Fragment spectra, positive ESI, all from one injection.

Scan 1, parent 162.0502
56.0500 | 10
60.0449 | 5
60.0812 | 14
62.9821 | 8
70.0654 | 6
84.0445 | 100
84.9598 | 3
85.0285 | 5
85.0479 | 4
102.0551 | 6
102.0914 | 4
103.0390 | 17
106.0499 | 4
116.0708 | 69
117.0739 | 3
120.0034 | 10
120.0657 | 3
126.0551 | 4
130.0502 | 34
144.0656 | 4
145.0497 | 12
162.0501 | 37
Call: Mass differences fit C3H6 to 120.0034. Fragments with one fitting formula: 84.0445 C4H6NO+, 60.0449 C2H6NO+. No formula scored well. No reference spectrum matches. Eluted at 0.3 min.

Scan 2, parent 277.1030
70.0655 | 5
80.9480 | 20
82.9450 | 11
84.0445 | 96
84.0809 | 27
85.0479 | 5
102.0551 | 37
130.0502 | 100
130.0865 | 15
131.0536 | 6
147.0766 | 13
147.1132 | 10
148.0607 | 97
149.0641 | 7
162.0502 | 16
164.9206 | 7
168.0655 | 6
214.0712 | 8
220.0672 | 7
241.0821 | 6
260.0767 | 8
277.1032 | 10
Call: Likely .gamma.-Glutamyl-L-glutamic Acid, NC(CCC(=O)NC(CCC(=O)O)C(=O)O)C(=O)O (C10H16N2O7, [M+H]+). Likely class: Carboxylic acids and derivatives. Estimated probability 0.79. Eluted at 0.3 min.
Candidates for C10H16N2O7 [M+H]+, with the chance of each: .gamma.-Glutamyl-L-glutamic Acid, NC(CCC(=O)NC(CCC(=O)O)C(=O)O)C(=O)O: 79% | Glu-glu, NC(CCC(=O)O)C(=O)NC(CCC(=O)O)C(=O)O: 5% | none of these: 16%
Peak assignments: 277.1032 = C10H17N2O7+ (precursor) | 260.0767 = C10H14NO7+ | 241.0821 = C10H13N2O5+ | 214.0712 = C9H12NO5+ | 168.0655 = C8H10NO3+ | 148.0607 = C5H10NO4+ (piece *NC(CCC(=O)O)C(=O)O) | 147.1132 = C6H15N2O2+ | 147.0766 = C5H11N2O3+ (piece *NC(=O)CCC(N)C(=O)O) | 130.0865 = C6H12NO2+ | 130.0502 = C5H8NO3+ (piece *C(=O)CCC(N)C(=O)O) | 102.0551 = C4H8NO2+ (piece *CCC(N)C(=O)O) | 84.0809 = C5H10N+ | 84.0445 = C4H6NO+ | 70.0655 = C4H8N+

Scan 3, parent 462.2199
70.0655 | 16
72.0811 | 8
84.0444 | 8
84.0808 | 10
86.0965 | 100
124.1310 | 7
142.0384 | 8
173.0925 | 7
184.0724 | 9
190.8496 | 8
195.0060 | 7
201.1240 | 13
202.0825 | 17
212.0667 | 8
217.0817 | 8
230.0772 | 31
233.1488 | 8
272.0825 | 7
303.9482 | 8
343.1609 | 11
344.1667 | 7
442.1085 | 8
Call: Fragments with one fitting formula: 173.0925 C7H13N2O3+, 86.0965 C5H12N+, 84.0808 C5H10N+, 84.0444 C4H6NO+, 72.0811 C4H10N+, 70.0655 C4H8N+. No formula scored well. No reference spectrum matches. Eluted at 0.5 min.

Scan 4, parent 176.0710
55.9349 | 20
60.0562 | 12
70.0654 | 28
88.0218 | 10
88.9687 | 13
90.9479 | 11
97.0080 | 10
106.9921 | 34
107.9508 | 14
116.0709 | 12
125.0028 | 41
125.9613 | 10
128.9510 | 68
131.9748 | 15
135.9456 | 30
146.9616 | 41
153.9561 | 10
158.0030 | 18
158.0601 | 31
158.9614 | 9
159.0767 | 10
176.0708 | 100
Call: Tentative composition C10H10NO2+. The call may need more than this one scan. Much of the strong signal is not assigned to this ion. Eluted at 0.7 min.

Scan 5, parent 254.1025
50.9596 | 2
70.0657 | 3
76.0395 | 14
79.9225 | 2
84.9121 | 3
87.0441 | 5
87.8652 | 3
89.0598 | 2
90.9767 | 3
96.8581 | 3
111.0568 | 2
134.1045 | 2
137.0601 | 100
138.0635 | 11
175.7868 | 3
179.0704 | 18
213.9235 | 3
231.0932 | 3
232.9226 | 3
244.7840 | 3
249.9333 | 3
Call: Tentative composition C12H16NO5+. Another ion of the same compound would help confirm this. Estimated probability 0.76. Eluted at 2.0 min.
Peak assignments: 179.0704 = C10H11O3+ | 137.0601 = C8H9O2+ | 87.0441 = C4H7O2+ | 76.0395 = C2H6NO2+

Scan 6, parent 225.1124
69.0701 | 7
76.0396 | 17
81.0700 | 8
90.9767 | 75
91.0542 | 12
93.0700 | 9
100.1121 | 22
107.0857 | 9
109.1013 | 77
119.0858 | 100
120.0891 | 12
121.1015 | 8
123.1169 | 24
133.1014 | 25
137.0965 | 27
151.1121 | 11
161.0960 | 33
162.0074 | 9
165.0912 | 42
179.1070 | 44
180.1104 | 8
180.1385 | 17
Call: C12H17O4+; most likely C12H16O4 as [M+H]+. No structure assigned. Estimated probability 0.82. Eluted at 2.7 min.
Peak assignments: 179.1070 = C11H15O2+ | 165.0912 = C10H13O2+ | 161.0960 = C11H13O+ | 151.1121 = C10H15O+ | 137.0965 = C9H13O+ | 133.1014 = C10H13+ | 123.1169 = C9H15+ | 121.1015 = C9H13+ | 119.0858 = C9H11+ | 109.1013 = C8H13+ | 107.0857 = C8H11+ | 93.0700 = C7H9+ | 91.0542 = C7H7+ | 81.0700 = C6H9+ | 69.0701 = C5H9+

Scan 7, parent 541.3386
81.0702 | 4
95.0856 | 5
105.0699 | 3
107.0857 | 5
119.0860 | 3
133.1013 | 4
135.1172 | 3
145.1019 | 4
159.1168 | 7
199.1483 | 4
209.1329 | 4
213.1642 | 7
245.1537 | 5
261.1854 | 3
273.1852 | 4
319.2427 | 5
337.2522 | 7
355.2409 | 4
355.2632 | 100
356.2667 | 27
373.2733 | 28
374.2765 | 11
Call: C29H49O9+; most likely C29H48O9 as [M+H]+. No structure assigned. Much of the strong signal is not assigned to this ion. Eluted at 4.0 min.

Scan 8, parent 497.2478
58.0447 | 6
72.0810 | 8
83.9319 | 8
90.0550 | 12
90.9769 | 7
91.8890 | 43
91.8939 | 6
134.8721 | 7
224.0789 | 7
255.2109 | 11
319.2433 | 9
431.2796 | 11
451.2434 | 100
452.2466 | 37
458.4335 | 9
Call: Mass differences fit CH2O2 to 451.2434. Fragments with one fitting formula: 90.0550 C3H8NO2+, 72.0810 C4H10N+. No formula scored well. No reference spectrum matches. Eluted at 4.0 min.

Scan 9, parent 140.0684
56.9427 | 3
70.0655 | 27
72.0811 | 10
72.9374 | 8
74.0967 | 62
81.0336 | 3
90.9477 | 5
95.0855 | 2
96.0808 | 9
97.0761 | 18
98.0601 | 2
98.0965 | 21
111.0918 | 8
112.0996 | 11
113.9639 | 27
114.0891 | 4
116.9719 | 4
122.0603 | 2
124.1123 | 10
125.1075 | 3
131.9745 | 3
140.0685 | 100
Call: Fragments with one fitting formula: 72.0811 C4H10N+, 70.0655 C4H8N+. No formula scored well. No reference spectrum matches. Eluted at 4.1 min.

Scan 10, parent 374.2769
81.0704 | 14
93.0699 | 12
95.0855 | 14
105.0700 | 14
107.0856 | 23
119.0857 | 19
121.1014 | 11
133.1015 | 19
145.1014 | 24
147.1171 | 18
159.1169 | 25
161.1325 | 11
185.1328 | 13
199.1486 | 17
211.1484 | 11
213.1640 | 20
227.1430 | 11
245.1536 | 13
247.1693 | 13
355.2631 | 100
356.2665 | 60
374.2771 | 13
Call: [M+H-2H2O]+ of C24H40O5; a weak lead is cholic acid, CC(CCC(=O)O)C1CCC2C3C(O)CC4CC(O)CCC4(C)C3CC(O)C12C or something close to it. The selected precursor is its M+1 isotope peak. Estimated probability 0.51. Eluted at 4.2 min.

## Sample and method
Organism or sample type: Mus musculus
MS platform: Q Exactive
Preparation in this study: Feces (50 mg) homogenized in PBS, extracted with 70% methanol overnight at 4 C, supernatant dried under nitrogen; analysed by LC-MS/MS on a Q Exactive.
Material: feces
Title: Mono-Colonized GF Reporter Mice
